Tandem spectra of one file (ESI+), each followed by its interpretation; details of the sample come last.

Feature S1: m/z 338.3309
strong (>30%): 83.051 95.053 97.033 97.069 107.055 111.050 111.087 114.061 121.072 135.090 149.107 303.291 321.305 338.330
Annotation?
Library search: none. No confident formula. Neutral losses: NH3 to 321.305. tR 8.7 min.

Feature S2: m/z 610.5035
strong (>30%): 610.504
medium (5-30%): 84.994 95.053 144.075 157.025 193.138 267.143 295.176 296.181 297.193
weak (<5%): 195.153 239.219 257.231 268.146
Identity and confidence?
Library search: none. No confident formula. tR 9.0 min.

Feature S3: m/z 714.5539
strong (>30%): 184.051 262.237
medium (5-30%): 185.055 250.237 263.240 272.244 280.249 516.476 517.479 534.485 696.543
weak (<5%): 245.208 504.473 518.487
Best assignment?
Probably HexCer 34:2;O3, C40H75NO9, as [M+H]+. (p = 0.76). tR 9.0 min.
Annotated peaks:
  696.543 C40H74NO8+
  262.237 C14H32NO3+
  184.051 C12H8O2+•

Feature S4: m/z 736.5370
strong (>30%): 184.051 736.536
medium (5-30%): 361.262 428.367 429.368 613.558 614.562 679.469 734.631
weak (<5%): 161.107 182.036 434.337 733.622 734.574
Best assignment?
Tentative composition C40H75NNaO9+. This ion alone may not settle the call. tR 9.0 min.

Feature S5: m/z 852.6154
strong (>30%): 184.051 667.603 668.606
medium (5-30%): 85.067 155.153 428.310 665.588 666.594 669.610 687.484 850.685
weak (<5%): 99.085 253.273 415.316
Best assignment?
Tentative composition C48H87NO9P+. (p = 0.52). tR 9.2 min.
Annotated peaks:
  667.603 C45H79O3+
  666.594 C41H81NO3P+
  665.588 C45H77O3+

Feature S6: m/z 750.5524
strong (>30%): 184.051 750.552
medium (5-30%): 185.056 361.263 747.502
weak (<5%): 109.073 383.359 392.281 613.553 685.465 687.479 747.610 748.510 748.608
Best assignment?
Probably HexCer 35:2;O3, C41H77NO9, as [M+Na]+. This ion alone may not settle the call. (p = 0.73). tR 9.3 min.
Annotated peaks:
  750.552 precursor
  613.553 C39H74NaO3+
  184.051 C12H8O2+•

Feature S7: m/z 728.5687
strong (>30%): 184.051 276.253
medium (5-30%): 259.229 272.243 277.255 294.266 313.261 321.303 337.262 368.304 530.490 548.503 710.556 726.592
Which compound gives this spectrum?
Probably HexCer 35:2;O3, C41H77NO9, as [M+H]+. (p = 0.75). tR 9.3 min.
Annotated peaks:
  710.556 C41H76NO8+
  548.503 C35H66NO3+
  337.262 C20H35NO3+•
  276.253 C15H34NO3+
  259.229 C18H29N+•
  184.051 C12H8O2+•

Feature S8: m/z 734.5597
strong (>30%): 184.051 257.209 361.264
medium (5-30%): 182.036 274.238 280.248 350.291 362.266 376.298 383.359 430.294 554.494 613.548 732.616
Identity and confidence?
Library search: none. No confident formula. Neutral losses: C6H12O6 to 554.494. tR 9.4 min.

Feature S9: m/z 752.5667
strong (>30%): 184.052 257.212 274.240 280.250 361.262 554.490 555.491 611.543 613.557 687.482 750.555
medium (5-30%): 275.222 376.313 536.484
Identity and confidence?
Tentative composition C43H78NO9+. tR 9.4 min.

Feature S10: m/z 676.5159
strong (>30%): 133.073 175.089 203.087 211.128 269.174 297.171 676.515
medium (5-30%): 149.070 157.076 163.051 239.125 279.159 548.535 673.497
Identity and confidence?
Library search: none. No confident formula. By mass alone: 157.076 C10H9N2+. tR 9.5 min.

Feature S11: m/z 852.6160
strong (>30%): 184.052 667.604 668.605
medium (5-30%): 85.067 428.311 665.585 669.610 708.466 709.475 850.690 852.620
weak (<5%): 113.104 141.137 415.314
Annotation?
Tentative composition C48H87NO9P+. (p = 0.52). tR 9.7 min.
Annotated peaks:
  852.620 precursor
  667.604 C45H79O3+

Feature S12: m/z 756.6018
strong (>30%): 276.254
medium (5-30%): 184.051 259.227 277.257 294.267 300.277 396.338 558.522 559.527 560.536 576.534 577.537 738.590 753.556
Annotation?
Tentative composition C43H82NO9+. A better scan would help confirm this. (p = 0.71). tR 9.9 min.
Annotated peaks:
  738.590 C43H80NO8+
  576.534 C37H70NO3+
  396.338 C28H44O+•
  276.254 C15H34NO3+
  259.227 C15H31O3+
  184.051 C12H8O2+•

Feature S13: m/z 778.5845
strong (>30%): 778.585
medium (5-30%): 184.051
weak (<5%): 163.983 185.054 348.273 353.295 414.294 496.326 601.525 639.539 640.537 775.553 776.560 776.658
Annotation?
Tentative composition C43H81NNaO9+. This ion alone may not settle the call. tR 9.9 min.

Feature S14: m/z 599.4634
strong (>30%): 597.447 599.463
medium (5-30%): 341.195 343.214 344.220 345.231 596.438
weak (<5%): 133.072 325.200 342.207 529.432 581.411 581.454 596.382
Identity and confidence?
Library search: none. Ranked ion formulas (unconfirmed): C33H63N2O7+, score 0.82. The first would be C33H62N2O7 as [M+H]+. If C33H63N2O7+: assigned ions: 581.454 C33H61N2O6+, 341.195 C18H29O6+, 325.200 C18H29O5+. tR 10.0 min.

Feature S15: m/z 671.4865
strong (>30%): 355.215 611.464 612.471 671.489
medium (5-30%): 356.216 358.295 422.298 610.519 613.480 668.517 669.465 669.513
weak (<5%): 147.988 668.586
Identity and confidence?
Tentatively Uvaricin, CCCCCCCCCCC(OC(C)=O)C1CCC(C2CCC(C(O)CCCCCCCCCCCCC3=CC(C)OC3=O)O2)O1 or a related isomer (C39H68O7, [M+Na]+). tR 10.0 min.

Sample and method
Organism or sample type: Sarcophyton glaucum
MS platform: maXis
Run details: latitude and longitude as deposited: 7.27 N, 134.53 E; material: soft coral tissue, dried; method: C18 reverse phase, ESI positive, maXis; genotype: clade F; extract: dichloromethane-methanol (1:1)
Study: Sarcophyton coral samples from Palau
Tags: coral
MassIVE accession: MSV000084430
